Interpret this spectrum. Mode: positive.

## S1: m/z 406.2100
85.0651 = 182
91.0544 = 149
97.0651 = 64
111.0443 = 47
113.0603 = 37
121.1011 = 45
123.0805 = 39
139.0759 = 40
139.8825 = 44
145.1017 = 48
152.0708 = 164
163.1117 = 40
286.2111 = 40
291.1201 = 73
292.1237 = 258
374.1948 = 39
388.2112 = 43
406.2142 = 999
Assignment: Low-mass fragments fit 163.1117 C11H15O+, 152.0708 C8H10NO2+, 145.1017 C11H13+, 139.0759 C8H11O2+, 123.0805 C8H11O+, 121.1011 C9H13+, 113.0603 C6H9O2+, 111.0443 C6H7O2+, 97.0651 C6H9O+, 91.0544 C7H7+, 85.0651 C5H9O+. Often a marker: 91.0544 (benzyl or tropylium); isomers are possible. No formula scored well. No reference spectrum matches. Elutes at 6.5 min.

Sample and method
Species: Pseudo-nitzschia galaxiae
Acquired on: Q-Exactive
Extract: filtered (DOM)
Material: culture dissolved organic matter
Dataset: Pseudonitzschia Metabolomes
Tags: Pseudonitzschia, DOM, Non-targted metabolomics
